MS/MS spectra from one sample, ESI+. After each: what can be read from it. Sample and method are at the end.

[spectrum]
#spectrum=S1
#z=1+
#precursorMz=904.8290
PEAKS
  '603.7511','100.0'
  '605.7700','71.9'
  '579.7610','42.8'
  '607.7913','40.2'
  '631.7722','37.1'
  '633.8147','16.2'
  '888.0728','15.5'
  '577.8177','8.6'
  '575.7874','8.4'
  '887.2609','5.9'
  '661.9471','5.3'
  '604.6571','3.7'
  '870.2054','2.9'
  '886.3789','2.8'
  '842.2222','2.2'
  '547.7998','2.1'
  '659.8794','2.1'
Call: Ion formula probably C57H110NO6+. A better scan would help confirm this. RT = 72.4 min

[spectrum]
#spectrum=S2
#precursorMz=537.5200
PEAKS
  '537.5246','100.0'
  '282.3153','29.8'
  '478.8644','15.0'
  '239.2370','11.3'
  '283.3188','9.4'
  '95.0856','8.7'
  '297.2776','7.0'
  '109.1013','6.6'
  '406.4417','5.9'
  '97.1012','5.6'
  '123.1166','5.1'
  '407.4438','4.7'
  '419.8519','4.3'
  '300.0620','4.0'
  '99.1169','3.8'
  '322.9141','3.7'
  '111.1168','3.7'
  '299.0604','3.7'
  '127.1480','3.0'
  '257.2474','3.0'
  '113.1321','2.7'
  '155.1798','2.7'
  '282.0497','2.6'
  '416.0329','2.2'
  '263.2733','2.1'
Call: Small ions: 155.1798 C11H23+, 127.1480 C9H19+, 123.1166 C9H15+, 113.1321 C8H17+, 111.1168 C8H15+, 109.1013 C8H13+, 99.1169 C7H15+, 97.1012 C7H13+, 95.0856 C7H11+. RT = 72.6 min

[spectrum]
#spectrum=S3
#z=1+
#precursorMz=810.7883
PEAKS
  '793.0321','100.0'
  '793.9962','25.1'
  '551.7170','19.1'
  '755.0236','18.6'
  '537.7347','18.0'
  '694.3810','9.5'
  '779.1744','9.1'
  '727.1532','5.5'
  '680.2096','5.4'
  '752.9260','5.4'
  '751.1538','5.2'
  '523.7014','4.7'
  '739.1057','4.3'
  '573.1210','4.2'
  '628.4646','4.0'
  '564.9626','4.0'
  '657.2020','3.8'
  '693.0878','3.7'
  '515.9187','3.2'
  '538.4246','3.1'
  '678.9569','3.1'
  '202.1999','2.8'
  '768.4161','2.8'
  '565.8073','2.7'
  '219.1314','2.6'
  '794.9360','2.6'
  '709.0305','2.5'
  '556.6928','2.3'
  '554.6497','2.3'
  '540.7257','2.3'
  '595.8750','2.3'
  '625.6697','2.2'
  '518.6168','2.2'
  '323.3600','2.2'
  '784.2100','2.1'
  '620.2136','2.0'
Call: Ion formula probably C51H104NO5+. A better scan would help confirm this. RT = 72.6 min

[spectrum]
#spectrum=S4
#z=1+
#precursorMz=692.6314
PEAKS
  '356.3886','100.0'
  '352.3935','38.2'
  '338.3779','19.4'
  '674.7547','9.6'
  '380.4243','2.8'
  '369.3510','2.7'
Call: The ion is C47H82NO2+. Likely class: Steroids and steroid derivatives. A better scan would help confirm this. RT = 72.7 min.
Fragment ions: m/z 356.3886 C23H50NO+ | m/z 352.3935 C24H50N+ | m/z 338.3779 C23H48N+

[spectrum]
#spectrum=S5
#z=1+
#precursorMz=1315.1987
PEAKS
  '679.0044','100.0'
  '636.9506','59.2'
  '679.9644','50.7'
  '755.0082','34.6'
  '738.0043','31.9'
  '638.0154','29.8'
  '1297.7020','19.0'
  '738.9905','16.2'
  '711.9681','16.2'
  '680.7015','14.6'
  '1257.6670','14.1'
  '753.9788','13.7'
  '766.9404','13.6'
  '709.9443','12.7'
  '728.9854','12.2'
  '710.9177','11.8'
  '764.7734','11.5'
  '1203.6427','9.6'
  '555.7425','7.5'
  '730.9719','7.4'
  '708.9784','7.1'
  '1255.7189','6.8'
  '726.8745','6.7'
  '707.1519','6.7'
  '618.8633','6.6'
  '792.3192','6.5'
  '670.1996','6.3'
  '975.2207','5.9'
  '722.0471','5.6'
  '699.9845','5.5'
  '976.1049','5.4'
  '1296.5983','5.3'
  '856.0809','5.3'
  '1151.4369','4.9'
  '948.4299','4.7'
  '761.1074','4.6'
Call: Ion formula probably C90H156NO4+. This ion alone may not settle the call. Much of the strong signal is not assigned to this ion. RT = 72.7 min

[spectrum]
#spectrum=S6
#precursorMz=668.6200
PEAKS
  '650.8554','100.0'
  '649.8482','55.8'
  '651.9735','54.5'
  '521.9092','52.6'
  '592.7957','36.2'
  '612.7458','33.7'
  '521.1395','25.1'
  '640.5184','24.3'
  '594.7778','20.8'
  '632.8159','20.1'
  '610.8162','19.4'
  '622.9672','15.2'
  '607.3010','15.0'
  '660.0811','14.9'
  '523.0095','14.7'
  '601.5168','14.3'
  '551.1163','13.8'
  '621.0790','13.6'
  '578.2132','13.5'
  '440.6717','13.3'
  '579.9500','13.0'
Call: Ion formula probably C41H82NO5+. A better scan would help confirm this. RT = 72.7 min

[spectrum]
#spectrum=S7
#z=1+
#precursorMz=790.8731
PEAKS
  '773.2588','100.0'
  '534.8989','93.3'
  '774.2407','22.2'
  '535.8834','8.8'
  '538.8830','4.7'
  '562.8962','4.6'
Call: Ion formula probably C54H112NO+. A better scan would help confirm this. RT = 72.7 min

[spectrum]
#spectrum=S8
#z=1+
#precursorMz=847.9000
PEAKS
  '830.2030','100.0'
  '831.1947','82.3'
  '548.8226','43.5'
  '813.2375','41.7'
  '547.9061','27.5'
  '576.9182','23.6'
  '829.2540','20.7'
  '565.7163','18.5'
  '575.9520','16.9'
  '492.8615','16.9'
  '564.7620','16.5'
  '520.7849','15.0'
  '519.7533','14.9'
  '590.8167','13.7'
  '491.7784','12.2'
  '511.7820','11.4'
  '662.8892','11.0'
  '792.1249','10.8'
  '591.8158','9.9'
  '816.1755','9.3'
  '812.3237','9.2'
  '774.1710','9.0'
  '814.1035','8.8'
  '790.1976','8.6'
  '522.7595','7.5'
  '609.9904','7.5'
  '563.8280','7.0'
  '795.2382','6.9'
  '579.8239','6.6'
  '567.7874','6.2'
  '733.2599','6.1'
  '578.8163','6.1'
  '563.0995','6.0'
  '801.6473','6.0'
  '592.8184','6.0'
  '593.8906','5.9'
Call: Ion formula probably C57H116NO2+. The selected precursor is its M+1 isotope peak. RT = 72.7 min

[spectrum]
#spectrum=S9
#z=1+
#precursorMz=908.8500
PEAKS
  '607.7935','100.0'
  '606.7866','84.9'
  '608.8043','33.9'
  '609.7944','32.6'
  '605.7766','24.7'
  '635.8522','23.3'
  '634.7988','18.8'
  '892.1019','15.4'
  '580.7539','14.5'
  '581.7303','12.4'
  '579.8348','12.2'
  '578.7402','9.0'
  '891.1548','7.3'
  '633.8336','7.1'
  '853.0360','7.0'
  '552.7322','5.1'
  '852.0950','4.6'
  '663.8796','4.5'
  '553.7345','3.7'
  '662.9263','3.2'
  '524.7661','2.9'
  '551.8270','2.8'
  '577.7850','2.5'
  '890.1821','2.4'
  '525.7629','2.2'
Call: Ion formula probably C57H112NO6+. The selected precursor is its M+2 isotope peak. RT = 72.7 min

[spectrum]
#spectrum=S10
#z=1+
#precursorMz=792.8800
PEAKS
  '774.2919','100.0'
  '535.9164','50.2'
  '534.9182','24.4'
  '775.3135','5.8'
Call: Ion formula probably C54H112NO+. The selected precursor is its M+2 isotope peak. RT = 72.7 min

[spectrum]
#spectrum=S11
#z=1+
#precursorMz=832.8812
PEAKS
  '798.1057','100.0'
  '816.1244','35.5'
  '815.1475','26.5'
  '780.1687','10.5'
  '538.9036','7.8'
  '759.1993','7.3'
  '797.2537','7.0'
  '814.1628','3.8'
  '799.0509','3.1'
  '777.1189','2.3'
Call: Ion formula probably C56H114NO2+. A better scan would help confirm this. Much of the strong signal is not assigned to this ion. RT = 72.8 min

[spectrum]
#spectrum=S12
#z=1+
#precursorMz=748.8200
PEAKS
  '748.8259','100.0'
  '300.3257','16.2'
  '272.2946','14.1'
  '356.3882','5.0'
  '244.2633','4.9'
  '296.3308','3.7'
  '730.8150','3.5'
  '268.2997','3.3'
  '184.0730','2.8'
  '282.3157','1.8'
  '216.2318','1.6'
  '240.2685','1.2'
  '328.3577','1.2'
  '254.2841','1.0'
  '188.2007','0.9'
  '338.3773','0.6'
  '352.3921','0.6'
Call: Candidate ion formulas, none certain: C51H106NO+ (score 0.51, explains 94%). Under C51H106NO+: fragments: 730.8150 C51H104N+, 356.3882 C23H50NO+, 338.3773 C23H48N+, 328.3577 C21H46NO+, 300.3257 C19H42NO+, 296.3308 C20H42N+, 282.3157 C19H40N+, 272.2946 C17H38NO+, 268.2997 C18H38N+, 254.2841 C17H36N+, 244.2633 C15H34NO+, 240.2685 C16H34N+, 216.2318 C13H30NO+, 188.2007 C11H26NO+. Losses from the precursor: H2O to 730.8150. RT = 72.9 min

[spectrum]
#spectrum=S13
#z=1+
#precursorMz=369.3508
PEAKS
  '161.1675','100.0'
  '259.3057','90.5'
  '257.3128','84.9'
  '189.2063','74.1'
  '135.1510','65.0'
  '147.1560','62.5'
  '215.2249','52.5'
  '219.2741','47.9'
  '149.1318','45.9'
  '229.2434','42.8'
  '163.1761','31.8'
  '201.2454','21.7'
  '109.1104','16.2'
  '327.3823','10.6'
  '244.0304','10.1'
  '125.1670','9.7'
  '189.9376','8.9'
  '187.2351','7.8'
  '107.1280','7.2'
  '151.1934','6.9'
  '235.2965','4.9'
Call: The ion is C27H45+. A better scan would help confirm this. Much of the strong signal is not assigned to this ion. RT = 72.9 min

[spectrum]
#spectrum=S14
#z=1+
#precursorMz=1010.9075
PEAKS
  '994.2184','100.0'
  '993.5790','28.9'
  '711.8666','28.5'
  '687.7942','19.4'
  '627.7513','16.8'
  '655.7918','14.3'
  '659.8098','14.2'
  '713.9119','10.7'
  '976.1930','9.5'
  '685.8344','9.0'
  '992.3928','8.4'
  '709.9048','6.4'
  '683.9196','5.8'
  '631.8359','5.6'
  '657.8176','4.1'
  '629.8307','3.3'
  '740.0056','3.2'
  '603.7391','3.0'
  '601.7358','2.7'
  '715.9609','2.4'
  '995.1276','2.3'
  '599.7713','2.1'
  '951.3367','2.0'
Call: Ion formula probably C65H120NO6+. RT = 73.0 min

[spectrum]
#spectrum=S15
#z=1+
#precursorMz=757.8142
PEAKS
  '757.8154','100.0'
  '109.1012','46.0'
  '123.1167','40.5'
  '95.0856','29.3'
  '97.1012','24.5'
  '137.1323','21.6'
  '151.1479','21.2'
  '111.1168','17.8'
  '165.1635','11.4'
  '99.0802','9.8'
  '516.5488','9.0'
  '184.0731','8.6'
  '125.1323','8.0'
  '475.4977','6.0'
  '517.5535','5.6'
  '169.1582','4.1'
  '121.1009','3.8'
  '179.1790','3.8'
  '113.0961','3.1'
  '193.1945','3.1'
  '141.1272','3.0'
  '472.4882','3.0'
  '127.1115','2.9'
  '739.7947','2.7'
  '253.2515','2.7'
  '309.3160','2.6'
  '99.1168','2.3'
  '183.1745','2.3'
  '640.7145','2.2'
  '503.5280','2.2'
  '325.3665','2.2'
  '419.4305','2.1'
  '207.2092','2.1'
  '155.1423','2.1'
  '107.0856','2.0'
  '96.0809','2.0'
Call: Candidate ion formulas, none certain: C53H105O+ (score 0.47, explains 84%). Small ions: 165.1635 C12H21+, 151.1479 C11H19+, 137.1323 C10H17+, 125.1323 C9H17+, 123.1167 C9H15+, 121.1009 C9H13+, 111.1168 C8H15+, 109.1012 C8H13+, 99.1168 C7H15+, 97.1012 C7H13+, 95.0856 C7H11+. RT = 73.0 min

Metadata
Species: Homo sapiens
MS platform: LTQ Orbitrap Velos
Study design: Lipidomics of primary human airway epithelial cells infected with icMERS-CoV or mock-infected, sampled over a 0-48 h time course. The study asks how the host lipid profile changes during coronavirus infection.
This injection: time: 12 h; method: lipidomics LC-MS/MS positive mode, HSS T3 column, LTQ Orbitrap Velos; material: primary human airway epithelial cells; treatment: mock infection
Data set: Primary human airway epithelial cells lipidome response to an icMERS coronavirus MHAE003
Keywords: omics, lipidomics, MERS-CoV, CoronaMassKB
